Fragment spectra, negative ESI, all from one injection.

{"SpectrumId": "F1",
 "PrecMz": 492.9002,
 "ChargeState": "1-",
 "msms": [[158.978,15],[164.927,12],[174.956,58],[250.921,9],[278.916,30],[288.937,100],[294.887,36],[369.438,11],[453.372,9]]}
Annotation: Likely inorganic or metal-containing ion. Confidence 0.80. tR 1429 s. Energy setting: 25.

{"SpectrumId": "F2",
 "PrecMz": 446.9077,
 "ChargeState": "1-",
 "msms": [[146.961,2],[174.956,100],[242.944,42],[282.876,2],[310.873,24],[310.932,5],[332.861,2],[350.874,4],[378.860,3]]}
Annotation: Likely inorganic or metal-containing ion. Confidence 0.80. tR 1430 s. Energy setting: 25.

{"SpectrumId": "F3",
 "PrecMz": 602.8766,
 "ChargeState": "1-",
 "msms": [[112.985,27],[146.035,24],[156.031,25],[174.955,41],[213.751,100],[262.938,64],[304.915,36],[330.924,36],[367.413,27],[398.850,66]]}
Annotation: Likely inorganic or metal-containing ion. Confidence 0.65. tR 1432 s. Energy setting: 25.

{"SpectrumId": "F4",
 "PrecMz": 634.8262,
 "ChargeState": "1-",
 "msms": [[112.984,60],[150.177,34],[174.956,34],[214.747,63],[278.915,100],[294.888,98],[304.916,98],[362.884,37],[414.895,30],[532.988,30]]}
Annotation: Likely inorganic or metal-containing ion. Confidence 0.80. tR 1432 s. Energy setting: 25.

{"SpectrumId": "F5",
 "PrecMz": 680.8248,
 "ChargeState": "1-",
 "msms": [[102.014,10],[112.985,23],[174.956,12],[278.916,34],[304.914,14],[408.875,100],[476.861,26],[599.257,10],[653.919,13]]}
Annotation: Likely inorganic or metal-containing ion. Confidence 0.80. tR 1433 s. Energy setting: 25.

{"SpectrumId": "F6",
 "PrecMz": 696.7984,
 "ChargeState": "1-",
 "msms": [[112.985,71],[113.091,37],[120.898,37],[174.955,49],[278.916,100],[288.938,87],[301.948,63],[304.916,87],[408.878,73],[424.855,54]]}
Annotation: Likely inorganic or metal-containing ion. Confidence 0.80. tR 1433 s. Energy setting: 25.

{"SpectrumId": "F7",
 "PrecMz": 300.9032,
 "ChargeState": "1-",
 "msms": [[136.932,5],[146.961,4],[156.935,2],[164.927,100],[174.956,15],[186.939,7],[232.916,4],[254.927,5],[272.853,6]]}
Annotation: Likely inorganic or metal-containing ion. Confidence 0.80. tR 1433 s. Energy setting: 25.

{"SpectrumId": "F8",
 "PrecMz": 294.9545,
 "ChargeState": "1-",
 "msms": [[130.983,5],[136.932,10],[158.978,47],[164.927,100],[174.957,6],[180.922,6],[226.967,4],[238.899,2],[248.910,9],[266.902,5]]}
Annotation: Likely inorganic or metal-containing ion. Confidence 0.80. The spectrum may be mixed. tR 1433 s. Energy setting: 25.

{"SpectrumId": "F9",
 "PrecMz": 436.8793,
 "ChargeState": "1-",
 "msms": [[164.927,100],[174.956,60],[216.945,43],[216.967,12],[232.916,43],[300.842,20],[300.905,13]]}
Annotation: Likely inorganic or metal-containing ion. Confidence 0.80. tR 1433 s. Energy setting: 25.

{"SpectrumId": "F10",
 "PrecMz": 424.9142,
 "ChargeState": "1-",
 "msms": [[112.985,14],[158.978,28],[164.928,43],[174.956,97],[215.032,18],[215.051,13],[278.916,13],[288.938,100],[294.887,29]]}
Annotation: Likely inorganic or metal-containing ion. Confidence 0.80. tR 1434 s. Energy setting: 25.

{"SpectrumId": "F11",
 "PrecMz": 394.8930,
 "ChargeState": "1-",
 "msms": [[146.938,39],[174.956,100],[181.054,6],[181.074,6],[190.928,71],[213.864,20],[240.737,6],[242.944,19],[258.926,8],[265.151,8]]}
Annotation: Likely inorganic or metal-containing ion. Confidence 0.80. tR 1434 s. Energy setting: 25.

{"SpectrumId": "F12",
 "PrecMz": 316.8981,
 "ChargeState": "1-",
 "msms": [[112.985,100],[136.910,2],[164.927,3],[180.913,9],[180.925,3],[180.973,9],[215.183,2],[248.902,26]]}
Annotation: Likely inorganic or metal-containing ion. Confidence 0.80. The spectrum may be mixed. tR 1435 s. Energy setting: 25.

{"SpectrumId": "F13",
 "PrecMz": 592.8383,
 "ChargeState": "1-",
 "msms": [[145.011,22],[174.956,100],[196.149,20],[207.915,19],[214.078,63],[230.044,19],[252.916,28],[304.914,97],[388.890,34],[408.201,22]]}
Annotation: Likely inorganic or metal-containing ion. A better scan would help confirm this. Confidence 0.77. tR 1435 s. Energy setting: 25.

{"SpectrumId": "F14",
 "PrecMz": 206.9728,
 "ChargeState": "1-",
 "msms": [[118.992,14,"C2F5- loss of C2O4"],[162.983,100,"C3F5O2- loss of CO2"],[206.973,57,"precursor"]]}
Annotation: Best ion formula, uncertain: C4F5O4-. Confidence 0.50. tR 1435 s. Energy setting: 25.
Candidates for C4HF5O4 [M-H]-, with the chance of each: 2,2,3,3-tetrafluoro-4-fluorooxy-4-oxobutanoic acid, O=C(O)C(F)(F)C(F)(F)C(=O)OF 6% | O=C(O)OC(=O)C(F)(F)C(F)(F)F (in silico) 5% | none of these 89%

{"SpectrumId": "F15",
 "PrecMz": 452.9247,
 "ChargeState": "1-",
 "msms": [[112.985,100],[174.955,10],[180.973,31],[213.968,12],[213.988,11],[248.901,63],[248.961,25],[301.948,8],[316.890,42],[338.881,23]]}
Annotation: Likely inorganic or metal-containing ion. Confidence 0.80. tR 1435 s. Energy setting: 25.

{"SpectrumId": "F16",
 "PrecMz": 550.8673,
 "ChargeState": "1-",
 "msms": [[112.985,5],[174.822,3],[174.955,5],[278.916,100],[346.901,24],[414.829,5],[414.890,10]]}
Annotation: Likely inorganic or metal-containing ion. Confidence 0.80. tR 1435 s. Energy setting: 25.

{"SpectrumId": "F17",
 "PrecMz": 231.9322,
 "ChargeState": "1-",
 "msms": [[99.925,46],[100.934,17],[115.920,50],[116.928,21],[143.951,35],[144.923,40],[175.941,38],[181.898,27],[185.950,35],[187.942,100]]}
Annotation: Likely inorganic or metal-containing ion. Confidence 0.80. tR 1436 s. Energy setting: 25.

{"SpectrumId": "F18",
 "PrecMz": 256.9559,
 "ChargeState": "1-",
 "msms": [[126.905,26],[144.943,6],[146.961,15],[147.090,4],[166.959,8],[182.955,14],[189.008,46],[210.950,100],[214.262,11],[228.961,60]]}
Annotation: Likely inorganic or metal-containing ion. Confidence 0.80. tR 1437 s. Energy setting: 25.

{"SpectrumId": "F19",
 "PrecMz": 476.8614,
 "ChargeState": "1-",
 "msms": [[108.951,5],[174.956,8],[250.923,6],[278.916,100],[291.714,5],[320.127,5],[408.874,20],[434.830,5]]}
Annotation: Likely inorganic or metal-containing ion. Confidence 0.80. tR 1437 s. Energy setting: 25.

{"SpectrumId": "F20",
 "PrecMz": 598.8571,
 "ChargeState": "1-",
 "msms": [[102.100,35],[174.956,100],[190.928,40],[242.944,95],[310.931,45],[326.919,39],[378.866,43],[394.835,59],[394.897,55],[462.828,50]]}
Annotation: Likely inorganic or metal-containing ion. Confidence 0.65. tR 1437 s. Energy setting: 25.

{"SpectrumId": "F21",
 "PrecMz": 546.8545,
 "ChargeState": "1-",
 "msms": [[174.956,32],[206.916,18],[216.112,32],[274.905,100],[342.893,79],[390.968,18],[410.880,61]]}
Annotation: Likely inorganic or metal-containing ion. Confidence 0.80. tR 1438 s. Energy setting: 25.

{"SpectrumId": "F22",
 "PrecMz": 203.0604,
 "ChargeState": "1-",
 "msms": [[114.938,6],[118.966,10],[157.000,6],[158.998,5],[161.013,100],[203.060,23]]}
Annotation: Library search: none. Tentative formulas, best first: C8H12ClN2O2- (58% of fragment height). Mass differences fit C3H6 to 161.013. tR 1439 s. Energy setting: 25.

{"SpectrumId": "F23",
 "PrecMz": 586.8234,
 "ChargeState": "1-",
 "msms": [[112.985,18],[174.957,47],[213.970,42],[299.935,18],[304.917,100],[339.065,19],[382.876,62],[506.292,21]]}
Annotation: Likely inorganic or metal-containing ion. Confidence 0.80. tR 1439 s. Energy setting: 25.

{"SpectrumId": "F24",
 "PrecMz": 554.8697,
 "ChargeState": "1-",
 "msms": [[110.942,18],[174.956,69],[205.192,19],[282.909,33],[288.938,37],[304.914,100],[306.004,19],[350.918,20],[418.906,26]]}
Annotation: Likely inorganic or metal-containing ion. Confidence 0.80. tR 1439 s. Energy setting: 25.

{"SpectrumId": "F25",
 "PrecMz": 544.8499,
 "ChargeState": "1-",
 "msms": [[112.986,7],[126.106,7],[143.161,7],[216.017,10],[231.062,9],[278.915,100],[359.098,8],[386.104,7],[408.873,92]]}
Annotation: Likely inorganic or metal-containing ion. Confidence 0.80. tR 1440 s. Energy setting: 25.

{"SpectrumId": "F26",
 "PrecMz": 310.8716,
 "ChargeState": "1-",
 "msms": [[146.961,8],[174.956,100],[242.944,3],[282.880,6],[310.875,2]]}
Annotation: Likely inorganic or metal-containing ion. Confidence 0.80. The spectrum may be mixed. tR 1440 s. Energy setting: 25.

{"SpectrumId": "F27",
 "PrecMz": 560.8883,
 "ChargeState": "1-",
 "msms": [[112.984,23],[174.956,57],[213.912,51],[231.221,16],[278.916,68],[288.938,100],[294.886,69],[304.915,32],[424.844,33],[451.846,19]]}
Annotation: Likely inorganic or metal-containing ion. Confidence 0.80. tR 1440 s. Energy setting: 25.

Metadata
Organism: Homo sapiens
MS platform: ABI Sciex 6600 TripleTOF
Preparation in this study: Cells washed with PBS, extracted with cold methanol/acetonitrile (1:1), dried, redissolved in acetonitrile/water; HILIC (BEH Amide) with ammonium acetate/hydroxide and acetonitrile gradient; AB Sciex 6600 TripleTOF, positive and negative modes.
Run details: strain: PLC/PRF/5 (PLC) hepatocellular carcinoma cell line; material: Cultured cells; genotype: wild type; chromatography: HILIC; ACQUITY UPLC BEH Amide (100 x 2.1mm,1.7um)
Data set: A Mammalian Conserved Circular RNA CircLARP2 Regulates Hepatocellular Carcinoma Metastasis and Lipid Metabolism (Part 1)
